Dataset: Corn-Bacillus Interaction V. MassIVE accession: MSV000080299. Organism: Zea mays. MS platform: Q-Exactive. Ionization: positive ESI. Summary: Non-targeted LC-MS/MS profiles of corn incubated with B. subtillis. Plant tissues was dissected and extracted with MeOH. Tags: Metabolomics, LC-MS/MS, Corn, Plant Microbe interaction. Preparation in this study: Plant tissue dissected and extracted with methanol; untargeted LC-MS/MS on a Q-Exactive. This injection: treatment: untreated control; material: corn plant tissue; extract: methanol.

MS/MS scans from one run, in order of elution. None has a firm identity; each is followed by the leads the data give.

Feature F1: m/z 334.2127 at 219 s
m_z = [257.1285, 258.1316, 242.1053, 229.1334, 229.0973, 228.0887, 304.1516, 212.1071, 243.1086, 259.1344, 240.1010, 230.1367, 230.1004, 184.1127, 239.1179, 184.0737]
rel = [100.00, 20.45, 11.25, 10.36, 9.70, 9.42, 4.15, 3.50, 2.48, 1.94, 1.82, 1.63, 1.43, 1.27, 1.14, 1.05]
ion = ["C15H17N2O2+ loss of C3H11NO", "", "", "C14H17N2O+", "", "", "", "", "", "", "", "", "", "", "", ""]
Result: Tentative composition C18H28N3O3+.

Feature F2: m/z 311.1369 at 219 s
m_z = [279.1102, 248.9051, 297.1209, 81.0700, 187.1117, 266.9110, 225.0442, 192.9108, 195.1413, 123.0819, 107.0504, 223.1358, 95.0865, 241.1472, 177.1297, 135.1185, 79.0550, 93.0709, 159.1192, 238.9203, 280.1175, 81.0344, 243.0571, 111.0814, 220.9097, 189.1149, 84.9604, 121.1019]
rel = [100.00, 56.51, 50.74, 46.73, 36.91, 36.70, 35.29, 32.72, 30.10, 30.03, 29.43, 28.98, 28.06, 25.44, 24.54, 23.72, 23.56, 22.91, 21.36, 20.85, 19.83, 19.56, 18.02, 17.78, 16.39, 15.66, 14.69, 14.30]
ion = ["C15H16N2NaO2+ loss of CH4O", "", "C15H18N2NaO3+ loss of CH2", "C6H9+", "C13H15O+", "", "", "", "", "", "", "C16H17N+•", "C7H11+", "C16H19NO+•", "", "", "C6H7+", "", "", "", "C15H17N2NaO2+•", "C5H5O+", "", "C7H11O+", "", "C12H15NO+•", "", ""]
Result: Ion C16H20N2NaO3+, likely [M+Na]+ of C16H20N2O3; structure open. This ion alone may not settle the call.

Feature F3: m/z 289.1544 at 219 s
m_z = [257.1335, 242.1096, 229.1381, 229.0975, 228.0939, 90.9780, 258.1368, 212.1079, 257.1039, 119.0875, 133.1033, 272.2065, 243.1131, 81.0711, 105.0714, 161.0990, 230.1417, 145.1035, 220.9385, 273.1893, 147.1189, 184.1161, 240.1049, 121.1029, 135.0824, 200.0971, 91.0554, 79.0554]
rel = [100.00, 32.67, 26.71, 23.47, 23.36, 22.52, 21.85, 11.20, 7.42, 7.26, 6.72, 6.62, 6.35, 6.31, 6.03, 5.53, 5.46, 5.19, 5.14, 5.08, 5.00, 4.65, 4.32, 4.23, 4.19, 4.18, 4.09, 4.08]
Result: Ion formula C16H21N2O3+; adduct and structure open. This scan alone may not settle the call. Some main peaks are unassigned, so the spectrum may be mixed.

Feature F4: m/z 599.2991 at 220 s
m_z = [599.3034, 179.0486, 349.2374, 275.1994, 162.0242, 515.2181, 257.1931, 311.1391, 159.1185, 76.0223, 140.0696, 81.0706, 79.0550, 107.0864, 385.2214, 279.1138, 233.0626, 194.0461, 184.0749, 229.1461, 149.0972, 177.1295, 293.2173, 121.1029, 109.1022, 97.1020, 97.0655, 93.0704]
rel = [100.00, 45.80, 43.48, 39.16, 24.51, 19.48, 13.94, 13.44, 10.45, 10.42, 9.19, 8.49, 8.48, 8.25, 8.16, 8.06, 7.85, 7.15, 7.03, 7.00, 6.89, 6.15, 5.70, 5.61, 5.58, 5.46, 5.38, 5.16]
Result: Small ions: 107.0864 C8H11+, 97.1020 C7H13+, 97.0655 C6H9O+, 93.0704 C7H9+, 81.0706 C6H9+, 79.0550 C6H7+.

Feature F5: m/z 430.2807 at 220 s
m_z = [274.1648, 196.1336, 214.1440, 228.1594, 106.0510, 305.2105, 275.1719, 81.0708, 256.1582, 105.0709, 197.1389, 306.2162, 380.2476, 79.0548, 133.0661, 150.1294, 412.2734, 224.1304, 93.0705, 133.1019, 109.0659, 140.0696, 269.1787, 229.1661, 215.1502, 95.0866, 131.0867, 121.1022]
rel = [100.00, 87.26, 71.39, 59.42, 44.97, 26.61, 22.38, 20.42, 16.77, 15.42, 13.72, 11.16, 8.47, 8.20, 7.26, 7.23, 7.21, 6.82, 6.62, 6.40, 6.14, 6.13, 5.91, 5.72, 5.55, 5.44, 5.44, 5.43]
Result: Small ions: 133.1019 C10H13+, 93.0705 C7H9+, 81.0708 C6H9+, 79.0548 C6H7+.

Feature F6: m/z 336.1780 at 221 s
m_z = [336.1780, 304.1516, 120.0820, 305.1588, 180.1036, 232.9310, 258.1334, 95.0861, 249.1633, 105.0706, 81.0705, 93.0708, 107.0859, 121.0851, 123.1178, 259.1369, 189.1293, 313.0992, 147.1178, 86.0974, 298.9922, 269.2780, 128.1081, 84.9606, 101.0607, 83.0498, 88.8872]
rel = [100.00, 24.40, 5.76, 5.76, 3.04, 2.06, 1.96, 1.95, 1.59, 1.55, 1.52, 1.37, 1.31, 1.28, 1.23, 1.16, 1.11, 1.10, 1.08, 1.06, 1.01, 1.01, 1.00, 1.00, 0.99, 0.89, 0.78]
ion = ["C16H27NNaO5+ precursor", "C15H23NNaO4+ loss of CH4O", "", "C15H24NNaO4+•", "", "", "C12H20NO5+ loss of C4H7Na", "C7H11+", "", "C8H9+", "C6H9+", "C7H9+", "C8H11+", "", "C9H15+", "", "", "", "C11H15+", "C5H12N+", "", "", "", "", "C5H9O2+", "", ""]
Result: Tentative composition C16H27NNaO5+. This ion alone may not settle the call.

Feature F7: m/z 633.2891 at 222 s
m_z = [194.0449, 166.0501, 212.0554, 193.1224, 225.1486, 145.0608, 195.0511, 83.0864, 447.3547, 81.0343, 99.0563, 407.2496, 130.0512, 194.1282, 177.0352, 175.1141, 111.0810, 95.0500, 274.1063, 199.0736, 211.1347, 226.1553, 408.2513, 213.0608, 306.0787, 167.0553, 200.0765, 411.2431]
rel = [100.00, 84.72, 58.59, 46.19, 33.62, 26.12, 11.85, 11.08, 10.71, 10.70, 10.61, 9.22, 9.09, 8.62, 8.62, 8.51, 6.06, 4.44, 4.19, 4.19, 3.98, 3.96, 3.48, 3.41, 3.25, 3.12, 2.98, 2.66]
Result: Small ions: 145.0608 C5H9N2O3+, 111.0810 C7H11O+, 99.0563 C4H7N2O+, 83.0864 C6H11+, 81.0343 C5H5O+.

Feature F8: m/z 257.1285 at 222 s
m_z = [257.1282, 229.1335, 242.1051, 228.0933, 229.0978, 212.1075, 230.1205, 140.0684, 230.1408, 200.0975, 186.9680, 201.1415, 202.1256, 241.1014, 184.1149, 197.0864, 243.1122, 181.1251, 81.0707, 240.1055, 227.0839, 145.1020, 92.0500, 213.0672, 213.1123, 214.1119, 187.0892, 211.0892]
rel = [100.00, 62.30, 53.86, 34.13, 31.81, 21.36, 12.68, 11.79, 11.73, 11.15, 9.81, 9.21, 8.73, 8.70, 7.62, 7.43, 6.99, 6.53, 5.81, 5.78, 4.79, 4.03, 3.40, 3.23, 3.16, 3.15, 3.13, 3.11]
ion = ["C15H17N2O2+ precursor", "C14H17N2O+ loss of CO", "C14H14N2O2+•", "", "C13H13N2O2+ loss of C2H4", "C14H14NO+ loss of CH3NO", "", "", "", "", "", "", "", "", "", "", "C14H15N2O2+ loss of CH2", "", "C6H9+", "", "", "C11H13+", "C6H6N+", "", "", "", "", ""]
Result: Ion formula C15H17N2O2+; adduct and structure open. This scan alone may not settle the call.

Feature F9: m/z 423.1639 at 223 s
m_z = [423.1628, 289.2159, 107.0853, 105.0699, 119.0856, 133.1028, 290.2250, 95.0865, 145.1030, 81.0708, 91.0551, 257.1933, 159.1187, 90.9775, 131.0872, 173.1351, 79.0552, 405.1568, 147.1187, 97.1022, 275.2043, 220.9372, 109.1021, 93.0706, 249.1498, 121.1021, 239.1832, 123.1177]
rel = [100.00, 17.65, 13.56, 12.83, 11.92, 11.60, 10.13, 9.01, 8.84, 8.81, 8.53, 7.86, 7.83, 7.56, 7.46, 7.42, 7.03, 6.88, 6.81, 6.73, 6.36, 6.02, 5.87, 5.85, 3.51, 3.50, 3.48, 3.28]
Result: Tentative composition C19H28NaO9+. This ion alone may not settle the call.

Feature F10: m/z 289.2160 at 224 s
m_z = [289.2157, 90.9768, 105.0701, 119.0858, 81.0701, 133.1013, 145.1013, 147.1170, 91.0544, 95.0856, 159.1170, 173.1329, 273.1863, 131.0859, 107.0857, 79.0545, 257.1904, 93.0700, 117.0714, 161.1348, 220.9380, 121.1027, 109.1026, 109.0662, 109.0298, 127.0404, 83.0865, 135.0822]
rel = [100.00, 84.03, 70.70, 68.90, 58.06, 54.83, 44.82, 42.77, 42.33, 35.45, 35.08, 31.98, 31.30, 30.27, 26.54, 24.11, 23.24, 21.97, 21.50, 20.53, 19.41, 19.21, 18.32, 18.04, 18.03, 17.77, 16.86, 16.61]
ion = ["C19H29O2+ precursor", "", "C8H9+", "C9H11+", "C6H9+", "C10H13+", "C11H13+", "C11H15+", "C7H7+", "C7H11+", "C12H15+", "C13H17+", "C18H25O2+ loss of CH4", "C10H11+", "C8H11+", "C6H7+", "C18H25O+ loss of CH4O", "C7H9+", "", "", "", "", "", "", "", "", "C6H11+", ""]
Result: Ion formula C19H29O2+; adduct and structure open.

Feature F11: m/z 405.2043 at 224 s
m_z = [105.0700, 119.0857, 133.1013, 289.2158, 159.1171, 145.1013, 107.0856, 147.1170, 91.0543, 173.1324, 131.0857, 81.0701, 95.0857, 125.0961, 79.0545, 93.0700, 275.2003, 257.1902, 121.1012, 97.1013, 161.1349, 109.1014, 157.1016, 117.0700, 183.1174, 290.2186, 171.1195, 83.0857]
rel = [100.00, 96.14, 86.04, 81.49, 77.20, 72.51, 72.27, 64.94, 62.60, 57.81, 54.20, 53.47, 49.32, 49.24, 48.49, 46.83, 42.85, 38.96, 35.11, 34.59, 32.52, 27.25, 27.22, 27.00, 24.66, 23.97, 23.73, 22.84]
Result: Formula candidates: C26H29O4+, score 0.11; C24H30NaO4+, score 0.09. Small ions: 173.1324 C13H17+, 159.1171 C12H15+, 157.1016 C12H13+, 147.1170 C11H15+, 145.1013 C11H13+, 133.1013 C10H13+, 131.0857 C10H11+, 119.0857 C9H11+, 117.0700 C9H9+, 109.1014 C8H13+, 107.0856 C8H11+, 105.0700 C8H9+, 97.1013 C7H13+, 95.0857 C7H11+, 93.0700 C7H9+, 91.0543 C7H7+, 83.0857 C6H11+, 81.0701 C6H9+, 79.0545 C6H7+.

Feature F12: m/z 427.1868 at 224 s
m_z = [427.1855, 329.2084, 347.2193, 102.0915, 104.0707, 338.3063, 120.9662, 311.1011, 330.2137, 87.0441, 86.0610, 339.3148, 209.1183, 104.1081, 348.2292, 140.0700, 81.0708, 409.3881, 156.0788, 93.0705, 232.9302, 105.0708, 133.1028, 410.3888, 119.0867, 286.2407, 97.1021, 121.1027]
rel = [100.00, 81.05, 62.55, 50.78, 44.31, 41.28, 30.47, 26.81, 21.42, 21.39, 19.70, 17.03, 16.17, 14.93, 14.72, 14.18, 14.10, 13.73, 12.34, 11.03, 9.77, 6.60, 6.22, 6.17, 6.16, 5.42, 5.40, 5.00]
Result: Neutral losses: HPO3 to 347.2193, H3PO4 to 329.2084. Small ions: 105.0708 C8H9+, 104.0707 C4H10NO2+, 97.1021 C7H13+, 93.0705 C7H9+, 87.0441 C4H7O2+, 86.0610 C4H8NO+, 81.0708 C6H9+.

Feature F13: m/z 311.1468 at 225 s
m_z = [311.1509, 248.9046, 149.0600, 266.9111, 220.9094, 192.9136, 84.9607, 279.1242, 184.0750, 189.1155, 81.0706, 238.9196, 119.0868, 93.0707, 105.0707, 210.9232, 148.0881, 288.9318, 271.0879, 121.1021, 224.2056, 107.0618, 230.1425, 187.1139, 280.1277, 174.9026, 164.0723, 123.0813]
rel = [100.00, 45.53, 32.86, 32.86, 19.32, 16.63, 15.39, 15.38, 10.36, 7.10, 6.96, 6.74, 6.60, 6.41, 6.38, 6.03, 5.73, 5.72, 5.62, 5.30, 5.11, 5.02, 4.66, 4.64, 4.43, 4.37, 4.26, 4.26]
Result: Small ions: 123.0813 C8H11O+, 105.0707 C8H9+, 93.0707 C7H9+, 81.0706 C6H9+.

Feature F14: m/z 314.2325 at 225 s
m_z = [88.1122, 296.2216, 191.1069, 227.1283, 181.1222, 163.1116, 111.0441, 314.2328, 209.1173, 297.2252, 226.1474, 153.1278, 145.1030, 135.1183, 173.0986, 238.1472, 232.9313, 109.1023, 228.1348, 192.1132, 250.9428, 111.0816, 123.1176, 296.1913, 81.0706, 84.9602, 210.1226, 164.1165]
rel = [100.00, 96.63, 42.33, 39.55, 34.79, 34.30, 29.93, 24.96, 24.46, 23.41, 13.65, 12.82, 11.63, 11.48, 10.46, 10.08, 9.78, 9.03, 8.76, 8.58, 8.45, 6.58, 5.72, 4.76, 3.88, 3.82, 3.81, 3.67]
ion = ["C5H14N+", "C17H30NO3+ loss of H2O", "", "C12H19O4+ loss of C5H13N", "C11H17O2+", "C11H15O+", "C6H7O2+", "C17H32NO4+ precursor", "", "", "", "C10H17O+", "", "", "", "", "", "", "", "", "", "", "C9H15+", "", "", "", "", ""]
Result: Tentative composition C17H32NO4+.

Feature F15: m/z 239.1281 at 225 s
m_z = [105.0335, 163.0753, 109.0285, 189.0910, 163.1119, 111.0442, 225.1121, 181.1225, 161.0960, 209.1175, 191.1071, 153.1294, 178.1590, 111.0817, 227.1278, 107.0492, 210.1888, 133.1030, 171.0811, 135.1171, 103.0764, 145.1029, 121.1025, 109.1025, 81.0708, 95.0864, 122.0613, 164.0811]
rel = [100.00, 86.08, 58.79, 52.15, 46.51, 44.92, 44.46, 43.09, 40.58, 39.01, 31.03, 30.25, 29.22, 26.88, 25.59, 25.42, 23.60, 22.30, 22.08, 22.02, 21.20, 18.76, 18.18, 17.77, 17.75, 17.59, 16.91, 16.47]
ion = ["C7H5O+", "C10H11O2+ loss of C3H8O2", "C6H5O2+", "C12H13O2+ loss of CH6O2", "C11H15O+ loss of C2H4O3", "C6H7O2+", "C12H17O4+ loss of CH2", "C11H17O2+ loss of C2H2O2", "C11H13O+ loss of C2H6O3", "C12H17O3+ loss of CH2O", "C12H15O2+ loss of CH4O2", "", "", "", "", "C7H7O+", "", "", "C12H11O+ loss of CH8O3", "C10H15+", "", "", "", "", "C6H9+", "C7H11+", "", ""]
Result: Ion C13H19O4+, likely [M+H]+ of C13H18O4; structure open.

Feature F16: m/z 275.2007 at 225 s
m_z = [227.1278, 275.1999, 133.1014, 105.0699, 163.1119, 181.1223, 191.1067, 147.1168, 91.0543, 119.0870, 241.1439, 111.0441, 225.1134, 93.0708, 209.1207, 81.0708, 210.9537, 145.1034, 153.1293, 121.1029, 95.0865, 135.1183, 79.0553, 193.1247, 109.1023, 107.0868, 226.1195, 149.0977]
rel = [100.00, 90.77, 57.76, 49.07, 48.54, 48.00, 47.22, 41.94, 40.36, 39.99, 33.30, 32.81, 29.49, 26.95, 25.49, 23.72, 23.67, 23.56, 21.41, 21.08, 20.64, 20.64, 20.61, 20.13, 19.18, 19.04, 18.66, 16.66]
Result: Ion formula C18H27O2+; adduct and structure open.

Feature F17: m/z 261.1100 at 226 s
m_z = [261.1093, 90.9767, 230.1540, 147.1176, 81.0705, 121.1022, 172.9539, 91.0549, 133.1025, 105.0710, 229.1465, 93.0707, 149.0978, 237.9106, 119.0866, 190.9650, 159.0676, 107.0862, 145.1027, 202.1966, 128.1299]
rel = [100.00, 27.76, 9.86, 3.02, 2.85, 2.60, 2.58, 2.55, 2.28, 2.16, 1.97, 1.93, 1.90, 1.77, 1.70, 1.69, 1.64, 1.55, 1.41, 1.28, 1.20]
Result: Tentative composition C13H18NaO4+. This ion alone may not settle the call.

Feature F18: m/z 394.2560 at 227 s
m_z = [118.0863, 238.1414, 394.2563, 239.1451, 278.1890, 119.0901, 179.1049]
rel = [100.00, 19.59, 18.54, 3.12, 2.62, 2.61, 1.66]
ion = ["C5H12NO2+", "C11H21NNaO3+", "C20H37NNaO5+ precursor", "", "", "", ""]
Result: Tentative composition C20H37NNaO5+. This ion alone may not settle the call.

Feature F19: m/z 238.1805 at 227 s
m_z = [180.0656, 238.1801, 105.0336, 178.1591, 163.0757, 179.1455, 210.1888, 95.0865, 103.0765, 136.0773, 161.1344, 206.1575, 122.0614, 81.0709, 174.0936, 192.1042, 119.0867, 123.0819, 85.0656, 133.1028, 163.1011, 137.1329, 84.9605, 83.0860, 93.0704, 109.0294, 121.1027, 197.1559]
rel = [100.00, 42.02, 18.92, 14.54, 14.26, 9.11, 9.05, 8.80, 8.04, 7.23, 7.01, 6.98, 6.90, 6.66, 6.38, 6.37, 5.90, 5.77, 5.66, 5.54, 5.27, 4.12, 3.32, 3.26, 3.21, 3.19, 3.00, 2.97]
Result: Tentative composition C14H24NO2+. This scan alone may not settle the call. Some main peaks are unassigned, so the spectrum may be mixed.
